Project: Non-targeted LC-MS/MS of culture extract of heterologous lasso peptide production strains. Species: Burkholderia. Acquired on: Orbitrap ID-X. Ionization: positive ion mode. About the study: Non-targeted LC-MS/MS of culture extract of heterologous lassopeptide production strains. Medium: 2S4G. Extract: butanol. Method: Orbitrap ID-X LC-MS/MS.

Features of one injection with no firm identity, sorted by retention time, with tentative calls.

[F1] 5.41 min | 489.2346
70.0651:67 "C4H8N+"
72.0808:88 "C4H10N+"
84.0808:100 "C5H10N+"
86.0964:43 "C5H12N+"
89.1073:29 "C4H13N2+"
116.0707:12 "C5H10NO2+"
120.0809:14 "C8H10N+"
129.1023:7 "C6H13N2O+"
137.0235:7 "C7H5O3+"
183.1494:57 "C10H19N2O+"
199.1808:5 "C11H23N2O+"
211.1444:29 "C11H19N2O2+"
217.2027:6 "C10H25N4O+"
218.1544:6 "C14H20NO+"
220.0972:28 "C12H14NO3+"
229.1552:47 "C11H21N2O3+"
233.1292:5 "C13H17N2O2+"
233.1653:24 "C14H21N2O+"
261.1240:6 "C14H17N2O3+"
261.1601:8 "C15H21N2O2+"
263.1395:7 "C14H19N2O3+"
279.1710:9 "C15H23N2O3+"
324.2286:7
353.2185:14 "C17H29N4O4+"
401.1347:5 "C20H21N2O7+"
489.2333:9 "C24H33N4O7+ precursor"
[M+H]+ of C24H32N4O7; best candidate, uncertain: Cepaciachelin, NCCCCNC(=O)C(CCCCNC(=O)c1cccc(O)c1O)NC(=O)c1cccc(O)c1O. Likely class: Benzene and substituted derivatives. This scan alone may not settle the call.
Ranked candidates for C24H32N4O7 [M+H]+: Cepaciachelin, NCCCCNC(=O)C(CCCCNC(=O)c1cccc(O)c1O)NC(=O)c1cccc(O)c1O: 0.66; not listed: 0.34

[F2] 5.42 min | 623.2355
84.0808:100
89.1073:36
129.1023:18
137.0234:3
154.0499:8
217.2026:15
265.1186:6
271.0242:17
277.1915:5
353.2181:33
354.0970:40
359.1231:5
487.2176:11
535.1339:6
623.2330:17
Fragments with one fitting formula: 154.0499 C7H8NO3+, 129.1023 C6H13N2O+, 89.1073 C4H13N2+, 84.0808 C5H10N+. Ranked ion formulas (unconfirmed): C31H35N4O10+ (100% of fragment height).

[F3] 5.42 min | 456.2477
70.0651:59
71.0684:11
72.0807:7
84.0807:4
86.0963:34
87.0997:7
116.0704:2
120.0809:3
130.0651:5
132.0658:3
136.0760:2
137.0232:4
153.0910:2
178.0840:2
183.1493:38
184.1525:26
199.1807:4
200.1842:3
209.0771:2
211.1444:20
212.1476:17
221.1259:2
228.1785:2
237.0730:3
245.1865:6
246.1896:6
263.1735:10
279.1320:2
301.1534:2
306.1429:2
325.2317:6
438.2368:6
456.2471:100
Precursor loses H2O to 438.2368. Fragments with one fitting formula: 132.0658 C5H10NO3+, 130.0651 C9H8N+, 86.0963 C5H12N+, 84.0807 C5H10N+, 72.0807 C4H10N+, 70.0651 C4H8N+.

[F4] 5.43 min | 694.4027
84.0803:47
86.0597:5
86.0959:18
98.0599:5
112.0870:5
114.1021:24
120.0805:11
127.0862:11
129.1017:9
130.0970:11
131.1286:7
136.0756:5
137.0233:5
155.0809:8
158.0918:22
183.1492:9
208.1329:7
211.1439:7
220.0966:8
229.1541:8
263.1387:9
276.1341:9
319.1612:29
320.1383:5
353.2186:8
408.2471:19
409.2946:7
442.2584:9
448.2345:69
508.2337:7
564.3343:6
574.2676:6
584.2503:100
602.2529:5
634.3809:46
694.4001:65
Precursor loses C2H4O2 to 634.3809. Fragments with one fitting formula: 136.0756 C8H10NO+, 130.0970 C5H12N3O+, 120.0805 C8H10N+, 114.1021 C5H12N3+, 98.0599 C5H8NO+, 86.0959 C5H12N+, 84.0803 C5H10N+.

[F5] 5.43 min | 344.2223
79.0541:4 "C6H7+"
91.0541:3
93.0698:9 "C7H9+"
95.0490:7 "C6H7O+"
96.0807:4 "C6H10N+"
107.0491:8 "C7H7O+"
107.0855:10 "C8H11+"
108.0808:4 "C7H10N+"
109.1011:4
119.0491:26 "C8H7O+"
121.0646:5 "C8H9O+"
121.1012:12 "C9H13+"
123.0440:46 "C7H7O2+"
124.1121:3
135.1169:3
136.0758:3
136.1121:29 "C9H14N+"
137.1199:3
138.1277:5 "C9H16N+"
147.0441:28 "C9H7O2+"
148.0757:5 "C9H10NO+"
150.1277:27 "C10H16N+"
151.1355:3
163.1482:18 "C12H19+"
164.1434:8 "C11H18N+"
165.0549:23 "C9H9O3+"
178.1592:26 "C12H20N+"
179.1657:20
180.1748:100 "C12H22N+"
194.1177:6 "C11H16NO2+"
208.1334:7 "C12H18NO2+"
344.2216:64 "C21H30NO3+ precursor"
C21H30NO3+; most likely C21H29NO3 as [M+H]+. No structure assigned. Likely class: Carboxylic acids and derivatives.

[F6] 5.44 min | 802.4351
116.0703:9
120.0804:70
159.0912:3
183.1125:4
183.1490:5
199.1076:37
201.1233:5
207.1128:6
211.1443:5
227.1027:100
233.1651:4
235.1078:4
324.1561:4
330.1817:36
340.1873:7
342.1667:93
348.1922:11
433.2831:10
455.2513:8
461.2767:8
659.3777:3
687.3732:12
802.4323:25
Fragments with one fitting formula: 120.0804 C8H10N+, 116.0703 C5H10NO2+.

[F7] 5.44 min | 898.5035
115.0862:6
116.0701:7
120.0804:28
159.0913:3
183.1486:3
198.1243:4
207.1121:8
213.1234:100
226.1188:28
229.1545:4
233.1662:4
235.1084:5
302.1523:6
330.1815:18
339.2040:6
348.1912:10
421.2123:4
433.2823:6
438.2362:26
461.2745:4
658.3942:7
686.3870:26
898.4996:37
Fragments with one fitting formula: 120.0804 C8H10N+, 116.0701 C5H10NO2+, 115.0862 C5H11N2O+.

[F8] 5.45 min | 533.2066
72.0804:100 "C4H10N+"
84.0804:58 "C5H10N+"
86.0960:5 "C5H12N+"
120.0804:6 "C8H10N+"
129.1018:16 "C6H13N2O+"
137.0229:5 "C7H5O3+"
198.0216:10 "C8H8NO3S+"
226.0899:3
229.1542:7 "C11H21N2O3+"
230.1578:4
243.1158:5 "C11H19N2O2S+"
265.1180:4 "C13H17N2O4+"
281.0958:22
397.1912:13 "C18H29N4O4S+"
444.1233:6 "C21H22N3O6S+"
533.2064:14 "C25H33N4O7S+ precursor"
C25H33N4O7S+; most likely C25H32N4O7S as [M+H]+. No structure assigned.

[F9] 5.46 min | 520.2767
70.0650:48 "C4H8N+"
72.0806:5 "C4H10N+"
86.0962:12 "C5H12N+"
120.0807:12 "C8H10N+"
139.0865:10 "C7H11N2O+"
159.0918:3
167.0814:8 "C8H11N2O2+"
187.1076:73 "C8H15N2O3+"
193.1335:13 "C11H17N2O+"
213.1236:5 "C10H17N2O3+"
215.1392:9 "C10H19N2O3+"
221.1284:26 "C12H17N2O2+"
234.1279:5 "C17H16N+"
249.1232:6 "C13H17N2O3+"
250.1550:97 "C13H20N3O2+"
278.1500:100 "C14H20N3O3+"
289.1341:7
306.1466:18 "C17H22O5+•"
375.2030:9 "C19H27N4O4+"
403.1981:10 "C20H27N4O5+"
Ion formula probably C25H38N5O7+.

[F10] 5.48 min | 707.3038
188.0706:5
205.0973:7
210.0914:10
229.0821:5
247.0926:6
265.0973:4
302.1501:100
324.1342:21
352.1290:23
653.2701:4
Unknown.

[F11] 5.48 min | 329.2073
70.0652:7 "C4H8N+"
71.0492:9 "C4H7O+"
81.0335:8 "C5H5O+"
81.0700:4
83.0855:4 "C6H11+"
98.0601:27 "C5H8NO+"
98.0966:4
99.0441:62 "C5H7O2+"
99.0805:7 "C6H11O+"
109.0648:4
122.0967:5 "C8H12N+"
126.0914:100 "C7H12NO+"
127.0753:7 "C7H11O2+"
144.1020:46 "C7H14NO2+"
150.0915:15 "C9H12NO+"
150.1281:10 "C10H16N+"
178.1229:43 "C11H16NO+"
206.1179:19
224.1285:79 "C12H18NO3+"
242.1389:14 "C12H20NO4+"
284.1497:55 "C14H22NO5+"
Ion formula probably C16H29N2O5+.

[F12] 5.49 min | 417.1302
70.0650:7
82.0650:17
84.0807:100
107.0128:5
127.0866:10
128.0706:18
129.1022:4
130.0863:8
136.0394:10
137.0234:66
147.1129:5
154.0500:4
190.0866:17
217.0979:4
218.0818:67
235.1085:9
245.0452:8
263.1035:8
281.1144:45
Ranked ion formulas (unconfirmed): C20H21N2O8+ (100% of fragment height). Top candidate: [M+H]+ of C20H20N2O8. Assuming C20H21N2O8+: fragment formulas: 281.1144 C13H17N2O5+, 263.1035 C13H15N2O4+, 245.0452 C13H9O5+, 235.1085 C12H15N2O3+, 218.0818 C12H12NO3+, 217.0979 C12H13N2O2+, 190.0866 C11H12NO2+, 154.0500 C7H8NO3+, 137.0234 C7H5O3+, 136.0394 C7H6NO2+, 130.0863 C6H12NO2+, 128.0706 C6H10NO2+, 127.0866 C6H11N2O+, 84.0807 C5H10N+, 82.0650 C5H8N+, 70.0650 C4H8N+.

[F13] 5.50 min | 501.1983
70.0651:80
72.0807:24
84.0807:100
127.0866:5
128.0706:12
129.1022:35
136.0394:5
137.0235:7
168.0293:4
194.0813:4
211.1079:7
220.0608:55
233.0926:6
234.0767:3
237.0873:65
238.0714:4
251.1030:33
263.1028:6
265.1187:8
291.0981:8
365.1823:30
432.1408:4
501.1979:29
Fragments with one fitting formula: 129.1022 C6H13N2O+, 128.0706 C6H10NO2+, 127.0866 C6H11N2O+, 84.0807 C5H10N+, 72.0807 C4H10N+, 70.0651 C4H8N+. Ranked ion formulas (unconfirmed): C24H29N4O8+ (100% of fragment height).

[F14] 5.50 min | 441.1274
70.0651:17 "C4H8N+"
84.0807:5 "C5H10N+"
86.0964:3
132.0656:6 "C5H10NO3+"
151.0842:3
159.0054:8 "C7H4NaO3+"
169.0949:38 "C6H14N2NaO2+"
260.0897:13 "C12H15NNaO4+"
305.1113:100 "C13H18N2NaO5+"
441.1271:12 "C20H22N2NaO8+ precursor"
[M+Na]+ of C20H22N2O8; best candidate, uncertain: Azotochelin, O=C(NCCCCC(NC(=O)c1cccc(O)c1O)C(=O)O)c1cccc(O)c1O. Likely class: Benzene and substituted derivatives.
Ranked candidates for C20H22N2O8 [M+Na]+: Azotochelin, O=C(NCCCCC(NC(=O)c1cccc(O)c1O)C(=O)O)c1cccc(O)c1O: 0.50; not listed: 0.50

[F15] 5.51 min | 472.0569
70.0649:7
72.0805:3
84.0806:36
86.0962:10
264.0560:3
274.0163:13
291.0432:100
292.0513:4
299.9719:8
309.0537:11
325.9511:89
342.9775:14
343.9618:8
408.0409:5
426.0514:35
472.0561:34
Precursor loses CH2O2 to 426.0514. Fragments with one fitting formula: 86.0962 C5H12N+, 84.0806 C5H10N+, 70.0649 C4H8N+.
